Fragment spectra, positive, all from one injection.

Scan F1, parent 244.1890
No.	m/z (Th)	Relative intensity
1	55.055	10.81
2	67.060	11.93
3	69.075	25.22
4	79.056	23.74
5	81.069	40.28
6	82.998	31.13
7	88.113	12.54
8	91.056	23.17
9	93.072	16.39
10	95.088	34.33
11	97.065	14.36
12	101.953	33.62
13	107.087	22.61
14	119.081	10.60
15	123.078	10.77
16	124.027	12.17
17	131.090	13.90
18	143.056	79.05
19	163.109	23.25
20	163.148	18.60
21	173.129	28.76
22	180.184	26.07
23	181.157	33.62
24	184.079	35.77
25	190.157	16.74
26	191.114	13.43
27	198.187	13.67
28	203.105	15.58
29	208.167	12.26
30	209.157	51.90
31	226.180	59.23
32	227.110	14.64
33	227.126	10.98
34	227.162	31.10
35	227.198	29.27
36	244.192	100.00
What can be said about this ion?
The ion is C13H26NO3+. This scan alone may not settle the call. Some main peaks are unassigned, so the spectrum may be mixed. tR 182 s.

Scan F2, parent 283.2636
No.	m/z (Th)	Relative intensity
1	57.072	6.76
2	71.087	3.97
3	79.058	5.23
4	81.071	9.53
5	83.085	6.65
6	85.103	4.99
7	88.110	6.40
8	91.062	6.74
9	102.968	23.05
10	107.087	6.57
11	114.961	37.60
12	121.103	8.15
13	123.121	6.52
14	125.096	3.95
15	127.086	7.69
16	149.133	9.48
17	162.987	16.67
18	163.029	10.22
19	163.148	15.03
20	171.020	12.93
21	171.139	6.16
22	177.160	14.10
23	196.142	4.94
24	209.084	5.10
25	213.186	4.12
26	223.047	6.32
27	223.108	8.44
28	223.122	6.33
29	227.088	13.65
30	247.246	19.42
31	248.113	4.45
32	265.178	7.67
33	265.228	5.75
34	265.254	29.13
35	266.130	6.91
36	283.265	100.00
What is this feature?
Best ion formula, uncertain: C18H35O2+. tR 182 s.

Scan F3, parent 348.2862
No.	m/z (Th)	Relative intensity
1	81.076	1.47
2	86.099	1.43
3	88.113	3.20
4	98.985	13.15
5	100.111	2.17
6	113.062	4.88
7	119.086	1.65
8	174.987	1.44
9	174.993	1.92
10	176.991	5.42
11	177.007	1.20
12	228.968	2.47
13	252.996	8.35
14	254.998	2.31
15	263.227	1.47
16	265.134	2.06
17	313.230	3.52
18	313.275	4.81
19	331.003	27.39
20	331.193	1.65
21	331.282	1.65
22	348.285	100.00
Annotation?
The ion is C20H39NNaO2+. This ion alone may not settle the call. tR 183 s.

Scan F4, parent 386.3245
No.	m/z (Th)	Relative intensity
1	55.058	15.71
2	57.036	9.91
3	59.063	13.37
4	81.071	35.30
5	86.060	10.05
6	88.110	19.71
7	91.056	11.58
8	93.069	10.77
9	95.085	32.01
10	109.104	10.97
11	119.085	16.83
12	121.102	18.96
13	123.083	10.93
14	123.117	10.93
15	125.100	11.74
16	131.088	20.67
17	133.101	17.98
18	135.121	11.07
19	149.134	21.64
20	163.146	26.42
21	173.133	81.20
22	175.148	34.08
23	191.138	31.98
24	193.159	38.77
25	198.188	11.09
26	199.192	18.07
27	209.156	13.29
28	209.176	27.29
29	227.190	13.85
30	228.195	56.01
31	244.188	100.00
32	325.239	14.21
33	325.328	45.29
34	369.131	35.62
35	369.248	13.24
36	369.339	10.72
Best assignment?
By mass alone: 173.133 C13H17+, 133.101 C10H13+, 123.117 C9H15+, 119.085 C9H11+, 95.085 C7H11+, 93.069 C7H9+, 86.060 C4H8NO+. Formula: undetermined. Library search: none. tR 184 s.

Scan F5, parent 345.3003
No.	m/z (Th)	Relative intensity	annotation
1	71.090	5.43
2	85.103	4.38
3	95.086	5.71	C7H11+
4	98.985	4.11
5	229.095	5.29
6	253.254	26.34	C17H33O+ (loss of C3H8O3)
7	271.261	8.80	C17H35O2+ (loss of C3H6O2)
8	327.289	100.00	C20H39O3+ (loss of H2O)
9	328.080	29.47
10	345.296	32.62	C20H41O4+ precursor
Best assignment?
A weak lead: MG 17:0, C20H40O4, [M+H]+. This scan alone may not settle the call. (p = 0.53). tR 185 s.

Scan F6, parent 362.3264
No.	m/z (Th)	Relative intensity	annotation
1	253.251	21.34	C17H33O+
2	271.263	5.20	C17H35O2+ (loss of C3H9NO2)
3	327.289	100.00	C20H39O3+ (loss of H2O + NH3)
4	345.300	55.86	C20H41O4+ (loss of NH3)
5	362.326	13.61	C20H44NO4+ precursor
Annotation?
Likely the lipid MG 17:0 (C20H40O4, [M+NH4]+). (p = 0.83). tR 185 s.

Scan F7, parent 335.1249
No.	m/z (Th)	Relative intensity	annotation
1	69.072	0.81
2	149.024	15.06	C8H5O3+
3	223.099	1.45
4	247.122	0.61
5	252.102	1.23
6	252.131	1.54
7	252.188	0.92
8	256.955	1.66
9	256.962	2.59
10	317.168	1.38
11	317.238	1.04
12	335.124	100.00	C19H20NaO4+ precursor
Annotation?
Likely Benzyl butyl phthalate, CCCCOC(=O)c1ccccc1C(=O)OCc1ccccc1 or a close isomer (C19H20O4, [M+Na]+). This ion alone may not settle the call. (p = 0.84). tR 187 s.

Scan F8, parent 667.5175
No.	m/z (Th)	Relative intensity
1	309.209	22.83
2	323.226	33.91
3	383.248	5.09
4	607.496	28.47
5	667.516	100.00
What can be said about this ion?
Neutral losses: C2H4O2 to 607.496. Tentative formulas, best first: C36H77O6P2+, score 0.24. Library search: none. tR 188 s.

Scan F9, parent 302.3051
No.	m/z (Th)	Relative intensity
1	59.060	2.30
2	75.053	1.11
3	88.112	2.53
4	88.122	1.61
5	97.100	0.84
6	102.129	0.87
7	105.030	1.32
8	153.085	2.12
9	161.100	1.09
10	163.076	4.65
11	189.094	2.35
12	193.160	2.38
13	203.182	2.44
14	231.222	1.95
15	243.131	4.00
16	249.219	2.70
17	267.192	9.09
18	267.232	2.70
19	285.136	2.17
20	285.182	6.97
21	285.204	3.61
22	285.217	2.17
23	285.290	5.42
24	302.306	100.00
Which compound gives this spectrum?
Best ion formula, uncertain: C18H40NO2+. tR 189 s.

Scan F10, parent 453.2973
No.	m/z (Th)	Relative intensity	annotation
1	327.287	100.00	C20H39O3+
2	435.285	44.56	C22H44O6P+ (loss of H2O)
3	453.304	6.59
Which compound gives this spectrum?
C22H46O7P+; most likely C22H45O7P as [M+H]+. No structure assigned. (p = 0.84). tR 191 s.
Chance of each structure for C22H45O7P [M+H]+: CCCCCCCCCCCCCCCCC(=O)OCC(O)COP(=O)(OC)OC (in silico), p=0.15; other, p=0.85

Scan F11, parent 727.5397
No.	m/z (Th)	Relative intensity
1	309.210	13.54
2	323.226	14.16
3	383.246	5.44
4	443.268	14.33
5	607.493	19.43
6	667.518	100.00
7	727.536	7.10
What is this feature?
Neutral losses: C2H4O2 to 667.518. Tentative formulas, best first: C38H81O8P2+, score 0.15. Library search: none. tR 192 s.

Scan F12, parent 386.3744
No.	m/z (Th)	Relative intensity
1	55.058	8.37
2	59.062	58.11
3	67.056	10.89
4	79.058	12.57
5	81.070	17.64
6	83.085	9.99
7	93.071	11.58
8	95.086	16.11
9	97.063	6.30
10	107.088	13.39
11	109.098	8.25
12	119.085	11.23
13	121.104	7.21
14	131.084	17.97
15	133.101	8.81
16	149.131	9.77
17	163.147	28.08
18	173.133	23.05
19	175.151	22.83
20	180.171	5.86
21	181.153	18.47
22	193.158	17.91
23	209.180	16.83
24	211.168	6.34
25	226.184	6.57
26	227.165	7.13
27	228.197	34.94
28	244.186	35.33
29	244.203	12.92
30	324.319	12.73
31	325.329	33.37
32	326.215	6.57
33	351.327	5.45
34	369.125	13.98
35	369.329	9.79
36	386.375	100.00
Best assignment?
By mass alone: 173.133 C13H17+, 133.101 C10H13+, 119.085 C9H11+, 95.086 C7H11+, 83.085 C6H11+, 81.070 C6H9+. Formula: undetermined. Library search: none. tR 192 s.

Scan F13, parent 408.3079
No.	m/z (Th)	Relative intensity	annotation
1	81.020	12.19
2	94.027	5.02
3	149.023	100.00	C8H5O3+
4	164.105	5.33
5	167.034	12.94	C8H7O4+
6	178.119	6.74
7	192.136	4.50
8	206.151	8.29
9	220.167	8.33
10	221.176	62.11	C11H25O4+
11	222.183	4.41
12	248.163	6.61	C15H22NO2+
13	249.172	4.94
14	250.178	72.36
15	266.173	21.20	C15H24NO3+
16	279.159	8.56	C16H23O4+
17	294.170	4.58	C16H24NO4+
18	362.300	22.40
19	391.285	53.08	C24H39O4+ (loss of NH3)
20	408.309	70.70	C24H42NO4+ precursor
What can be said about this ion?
Best ion formula, uncertain: C24H42NO4+. This scan alone may not settle the call. (p = 0.85). tR 195 s.

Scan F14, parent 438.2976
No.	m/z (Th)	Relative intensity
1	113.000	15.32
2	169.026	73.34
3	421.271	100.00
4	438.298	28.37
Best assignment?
Neutral losses: NH3 to 421.271. Tentative formulas, best first: C21H45NO6P+, score 0.68; C26H41NNaO3+, score 0.20. Assuming C21H45NO6P+: main product ions: 421.271 C21H42O6P+, 169.026 C4H10O5P+, 113.000 CH6O4P+. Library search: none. tR 196 s.

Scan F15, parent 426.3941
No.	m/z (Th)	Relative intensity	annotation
1	85.028	5.37	C4H5O2+
2	88.113	7.50	C5H14N+
3	100.112	13.17	C6H14N+
4	144.115	5.43
5	239.131	2.00
6	239.151	10.50
7	247.257	2.03
8	265.256	6.32
9	325.186	10.50
10	339.174	2.38
11	366.351	2.48
12	366.372	49.06	C24H48NO+ (loss of C2H4O2)
13	367.288	3.72
14	409.362	5.05
15	409.384	2.62
16	409.409	2.62
17	426.394	100.00	C26H52NO3+ precursor
What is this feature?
Best ion formula, uncertain: C26H52NO3+. (p = 0.74). tR 198 s.

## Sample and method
Source: Mus musculus
Genotype: db/m
Health: control
Material: sciatic nerve
Enos background: +/+
Title: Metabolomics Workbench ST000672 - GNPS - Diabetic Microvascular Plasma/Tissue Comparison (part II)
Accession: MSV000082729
